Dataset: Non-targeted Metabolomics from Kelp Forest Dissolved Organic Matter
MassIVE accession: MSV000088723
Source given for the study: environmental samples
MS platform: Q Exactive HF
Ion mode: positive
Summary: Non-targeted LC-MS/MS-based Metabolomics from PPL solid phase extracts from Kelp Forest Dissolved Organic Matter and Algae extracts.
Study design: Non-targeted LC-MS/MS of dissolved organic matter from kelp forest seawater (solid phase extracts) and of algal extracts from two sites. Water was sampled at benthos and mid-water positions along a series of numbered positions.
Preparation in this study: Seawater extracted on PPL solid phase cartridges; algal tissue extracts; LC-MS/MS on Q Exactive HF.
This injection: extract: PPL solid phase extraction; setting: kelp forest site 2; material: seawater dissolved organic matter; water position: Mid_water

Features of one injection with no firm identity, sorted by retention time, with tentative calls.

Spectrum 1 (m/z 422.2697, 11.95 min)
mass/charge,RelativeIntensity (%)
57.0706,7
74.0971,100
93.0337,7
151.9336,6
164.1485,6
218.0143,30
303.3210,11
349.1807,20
Fragments with one fitting formula: 93.0337 C6H5O+, 74.0971 C4H12N+.

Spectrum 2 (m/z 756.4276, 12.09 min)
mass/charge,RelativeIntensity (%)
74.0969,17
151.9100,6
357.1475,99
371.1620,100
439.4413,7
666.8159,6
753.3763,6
Fragments with one fitting formula: 74.0969 C4H12N+. Formula candidates: C37H62N3O13+ 0.11.

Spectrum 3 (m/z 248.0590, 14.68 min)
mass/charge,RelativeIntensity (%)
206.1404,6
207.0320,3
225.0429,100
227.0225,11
Reads as siloxane background ion.

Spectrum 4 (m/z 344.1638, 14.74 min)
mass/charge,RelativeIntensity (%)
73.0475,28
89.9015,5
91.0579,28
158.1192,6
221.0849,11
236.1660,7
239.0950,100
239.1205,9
Formula candidates: C23H22NO2+ 0.09.
